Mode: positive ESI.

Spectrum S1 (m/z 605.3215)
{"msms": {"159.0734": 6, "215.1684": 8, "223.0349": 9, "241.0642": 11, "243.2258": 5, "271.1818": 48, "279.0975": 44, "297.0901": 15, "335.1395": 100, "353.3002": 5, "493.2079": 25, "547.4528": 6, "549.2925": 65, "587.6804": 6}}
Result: The ion is C33H51O6P2+. A better scan would help confirm this. tR 24.9 min.

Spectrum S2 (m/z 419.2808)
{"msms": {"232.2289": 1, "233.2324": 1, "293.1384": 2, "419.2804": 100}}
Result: Tentative composition C23H40NaO5+. tR 21.3 min.

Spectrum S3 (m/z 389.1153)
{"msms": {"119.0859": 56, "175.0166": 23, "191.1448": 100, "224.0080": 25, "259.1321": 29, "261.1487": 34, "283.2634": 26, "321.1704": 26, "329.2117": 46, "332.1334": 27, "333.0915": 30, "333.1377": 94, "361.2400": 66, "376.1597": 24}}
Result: By mass alone: 119.0859 C9H11+. tR 19.6 min.

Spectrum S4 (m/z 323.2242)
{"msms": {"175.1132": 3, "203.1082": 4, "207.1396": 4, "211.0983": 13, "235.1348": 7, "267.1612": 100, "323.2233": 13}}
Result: Ion C19H31O4+, likely [M+H]+ of C19H30O4; structure open. tR 17.1 min.
Fragment ions: m/z 207.1396 C13H19O2+ | m/z 211.0983 C11H15O4+ | m/z 235.1348 C14H19O3+ (loss of C5H12O) | m/z 267.1612 C15H23O4+ (loss of C4H8) | m/z 323.2233 C19H31O4+ (precursor)

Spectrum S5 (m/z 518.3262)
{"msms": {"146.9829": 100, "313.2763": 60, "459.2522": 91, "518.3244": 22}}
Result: A weak lead: LPC 16:0, C24H50NO7P, [M+Na]+. tR 21.3 min.
Fragment ions: m/z 146.9829 C2H5NaO4P+ | m/z 313.2763 C19H37O3+ | m/z 459.2522 C21H41NaO7P+ (loss of C3H9N) | m/z 518.3244 C24H50NNaO7P+ (precursor)

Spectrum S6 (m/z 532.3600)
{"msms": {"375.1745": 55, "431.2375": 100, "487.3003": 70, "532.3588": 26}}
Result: Losses from the precursor: C2H7N to 487.3003. Tentative formulas, best first: C31H51NO4P+ 0.73. Top candidate: [M+H]+ of C31H50NO4P. Under C31H51NO4P+: main product ions: 487.3003 C29H44O4P+, 431.2375 C25H36O4P+, 375.1745 C21H28O4P+. tR 26.7 min.

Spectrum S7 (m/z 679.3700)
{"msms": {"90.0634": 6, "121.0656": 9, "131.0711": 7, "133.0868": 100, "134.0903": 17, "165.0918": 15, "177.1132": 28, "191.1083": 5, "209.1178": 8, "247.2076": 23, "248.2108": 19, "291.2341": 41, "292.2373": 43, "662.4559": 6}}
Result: By mass alone: 133.0868 C6H13O3+, 131.0711 C6H11O3+, 121.0656 C8H9O+. Tentative formulas, best first: C31H55N2O14+ 0.10. tR 19.9 min.

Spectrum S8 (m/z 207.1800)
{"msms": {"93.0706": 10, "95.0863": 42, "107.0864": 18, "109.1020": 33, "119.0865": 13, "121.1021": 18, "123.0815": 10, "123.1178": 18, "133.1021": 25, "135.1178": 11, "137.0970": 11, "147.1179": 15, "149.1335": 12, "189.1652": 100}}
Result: Not annotated. tR 26.2 min.

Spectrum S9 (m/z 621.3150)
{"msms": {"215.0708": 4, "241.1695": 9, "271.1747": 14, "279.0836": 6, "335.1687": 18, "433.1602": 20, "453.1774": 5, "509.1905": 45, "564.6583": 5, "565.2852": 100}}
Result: The ion is C33H51O7P2+. A better scan would help confirm this. tR 21.8 min.

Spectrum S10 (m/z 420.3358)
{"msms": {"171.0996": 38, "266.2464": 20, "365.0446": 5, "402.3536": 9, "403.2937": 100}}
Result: Tentative composition C22H46NO6+. tR 23.0 min.

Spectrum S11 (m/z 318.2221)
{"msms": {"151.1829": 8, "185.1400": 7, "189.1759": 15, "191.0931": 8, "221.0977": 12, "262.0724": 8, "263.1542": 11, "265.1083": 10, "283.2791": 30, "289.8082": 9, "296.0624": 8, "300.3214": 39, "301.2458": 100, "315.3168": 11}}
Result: Tentative composition C18H33KNO+. This ion alone may not settle the call. Some main peaks are unassigned, so the spectrum may be mixed. tR 26.3 min.

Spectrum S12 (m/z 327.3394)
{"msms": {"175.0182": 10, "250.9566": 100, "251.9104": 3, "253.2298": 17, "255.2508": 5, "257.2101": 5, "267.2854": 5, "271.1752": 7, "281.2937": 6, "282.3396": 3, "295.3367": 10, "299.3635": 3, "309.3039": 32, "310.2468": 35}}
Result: Tentative composition C20H43N2O+. A better scan would help confirm this. Some main peaks are unassigned, so the spectrum may be mixed. tR 32.3 min.

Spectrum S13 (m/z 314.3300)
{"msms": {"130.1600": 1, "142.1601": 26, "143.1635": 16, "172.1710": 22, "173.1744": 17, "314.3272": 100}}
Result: Unassigned. tR 16.9 min.

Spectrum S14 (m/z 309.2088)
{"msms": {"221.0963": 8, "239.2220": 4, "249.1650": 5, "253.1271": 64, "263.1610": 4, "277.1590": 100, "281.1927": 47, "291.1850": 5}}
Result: The ion is C18H29O4+. A better scan would help confirm this. Some main peaks are unassigned, so the spectrum may be mixed. tR 19.8 min.

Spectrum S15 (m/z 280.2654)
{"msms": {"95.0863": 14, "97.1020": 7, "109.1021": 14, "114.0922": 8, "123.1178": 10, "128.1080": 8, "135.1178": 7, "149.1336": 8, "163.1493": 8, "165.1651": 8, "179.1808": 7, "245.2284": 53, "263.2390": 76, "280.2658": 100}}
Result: A weak lead: FA 18:2 amide, C18H33NO, [M+H]+. tR 26.2 min.
Fragment ions: m/z 95.0863 C7H11+ | m/z 97.1020 C7H13+ | m/z 109.1021 C8H13+ | m/z 114.0922 C6H12NO+ | m/z 123.1178 C9H15+ | m/z 128.1080 C7H14NO+ | m/z 135.1178 C10H15+ | m/z 149.1336 C11H17+ | m/z 163.1493 C12H19+ | m/z 165.1651 C12H21+ | m/z 179.1808 C13H23+ | m/z 245.2284 C18H29+ (loss of H2O + NH3) | m/z 263.2390 C18H31O+ (loss of NH3) | m/z 280.2658 C18H34NO+ (precursor)

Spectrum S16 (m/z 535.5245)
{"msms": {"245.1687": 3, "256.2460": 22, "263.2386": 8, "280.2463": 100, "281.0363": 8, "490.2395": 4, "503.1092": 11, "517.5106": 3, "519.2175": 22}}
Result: Tentative composition C34H67N2O2+. This ion alone may not settle the call. Some main peaks are unassigned, so the spectrum may be mixed. tR 29.2 min.

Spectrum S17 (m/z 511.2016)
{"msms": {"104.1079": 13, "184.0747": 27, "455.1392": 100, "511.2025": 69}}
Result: Losses from the precursor: C4H8 to 455.1392. By mass alone: 104.1079 C5H14NO+. tR 26.1 min.

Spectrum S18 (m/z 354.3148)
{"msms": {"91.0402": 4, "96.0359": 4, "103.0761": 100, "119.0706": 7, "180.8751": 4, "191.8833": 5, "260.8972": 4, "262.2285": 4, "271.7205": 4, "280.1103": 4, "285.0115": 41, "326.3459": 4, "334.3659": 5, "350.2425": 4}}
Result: By mass alone: 119.0706 C5H11O3+, 103.0761 C5H11O2+. tR 17.2 min.

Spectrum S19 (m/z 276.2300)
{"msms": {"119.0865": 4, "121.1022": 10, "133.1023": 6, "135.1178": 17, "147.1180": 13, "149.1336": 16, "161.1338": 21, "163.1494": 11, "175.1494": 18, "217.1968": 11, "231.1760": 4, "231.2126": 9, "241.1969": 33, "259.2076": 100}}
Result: No annotation. tR 21.5 min.

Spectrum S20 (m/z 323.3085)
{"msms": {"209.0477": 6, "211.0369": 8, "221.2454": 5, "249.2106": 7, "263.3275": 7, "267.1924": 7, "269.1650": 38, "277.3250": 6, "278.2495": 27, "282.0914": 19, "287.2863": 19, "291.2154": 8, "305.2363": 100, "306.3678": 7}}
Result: Losses from the precursor: 2 H2O to 287.2863, C2H7N to 278.2495. tR 21.9 min.

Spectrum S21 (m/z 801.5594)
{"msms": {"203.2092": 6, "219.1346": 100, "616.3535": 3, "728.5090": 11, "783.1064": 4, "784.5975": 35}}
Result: Tentative composition C48H73N4O6+. A better scan would help confirm this. tR 23.5 min.

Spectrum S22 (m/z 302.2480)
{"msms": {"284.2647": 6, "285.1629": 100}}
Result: Tentative composition C18H33NNaO+. This ion alone may not settle the call. Some main peaks are unassigned, so the spectrum may be mixed. tR 21.7 min.

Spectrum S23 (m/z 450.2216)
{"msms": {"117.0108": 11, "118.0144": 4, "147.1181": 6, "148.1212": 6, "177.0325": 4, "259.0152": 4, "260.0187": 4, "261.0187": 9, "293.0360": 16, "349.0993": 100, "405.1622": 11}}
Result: Losses from the precursor: C2H7N to 405.1622. By mass alone: 147.1181 C11H15+. tR 17.4 min.

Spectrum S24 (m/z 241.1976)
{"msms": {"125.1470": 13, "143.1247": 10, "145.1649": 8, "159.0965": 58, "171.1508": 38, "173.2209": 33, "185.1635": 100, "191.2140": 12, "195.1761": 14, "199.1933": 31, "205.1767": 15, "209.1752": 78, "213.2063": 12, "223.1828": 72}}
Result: Losses from the precursor: 2 H2O to 205.1767. tR 17.4 min.

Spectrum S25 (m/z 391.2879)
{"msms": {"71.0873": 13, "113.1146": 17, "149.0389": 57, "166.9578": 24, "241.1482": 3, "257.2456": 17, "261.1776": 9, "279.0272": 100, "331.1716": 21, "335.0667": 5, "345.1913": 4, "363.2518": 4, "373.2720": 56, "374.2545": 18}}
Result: Tentative composition C24H39O4+. Some main peaks are unassigned, so the spectrum may be mixed. tR 23.6 min.

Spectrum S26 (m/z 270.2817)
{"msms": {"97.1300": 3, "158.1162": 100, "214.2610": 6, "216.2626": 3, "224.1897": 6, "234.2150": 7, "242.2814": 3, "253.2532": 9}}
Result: Tentative composition C17H36NO+. Some main peaks are unassigned, so the spectrum may be mixed. tR 32.4 min.

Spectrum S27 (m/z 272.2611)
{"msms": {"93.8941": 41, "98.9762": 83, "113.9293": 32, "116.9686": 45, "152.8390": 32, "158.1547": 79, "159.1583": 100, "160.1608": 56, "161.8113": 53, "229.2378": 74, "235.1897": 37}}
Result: Ion C16H34NO2+, likely [M+H]+ of C16H33NO2; structure open. tR 28.5 min.

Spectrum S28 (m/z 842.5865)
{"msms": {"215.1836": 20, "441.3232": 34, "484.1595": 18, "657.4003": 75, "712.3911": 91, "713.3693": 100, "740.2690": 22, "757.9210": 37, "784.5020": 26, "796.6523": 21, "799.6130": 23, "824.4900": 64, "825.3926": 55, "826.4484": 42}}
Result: Tentative composition C50H76N5O6+. This ion alone may not settle the call. Some main peaks are unassigned, so the spectrum may be mixed. tR 23.5 min.

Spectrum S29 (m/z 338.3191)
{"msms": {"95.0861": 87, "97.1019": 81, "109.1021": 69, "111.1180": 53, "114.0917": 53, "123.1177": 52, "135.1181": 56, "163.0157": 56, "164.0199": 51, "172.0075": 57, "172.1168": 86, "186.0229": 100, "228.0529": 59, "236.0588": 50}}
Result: By mass alone: 135.1181 C10H15+, 123.1177 C9H15+, 111.1180 C8H15+, 109.1021 C8H13+, 97.1019 C7H13+, 95.0861 C7H11+. tR 26.5 min.

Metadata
Organism: Mus musculus
Acquired on: LTQ Orbitrap Velos
Preparation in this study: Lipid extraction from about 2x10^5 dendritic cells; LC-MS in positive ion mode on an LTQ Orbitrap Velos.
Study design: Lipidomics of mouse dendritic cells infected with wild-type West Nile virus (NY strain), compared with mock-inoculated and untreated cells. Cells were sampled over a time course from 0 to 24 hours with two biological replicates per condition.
Time: 8 h
Method: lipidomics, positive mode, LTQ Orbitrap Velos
Treatment: West Nile virus wild type (WNV-NY)
Material: dendritic cells
Data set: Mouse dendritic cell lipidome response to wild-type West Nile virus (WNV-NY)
Tags: omics, proteomics, West Nile virus
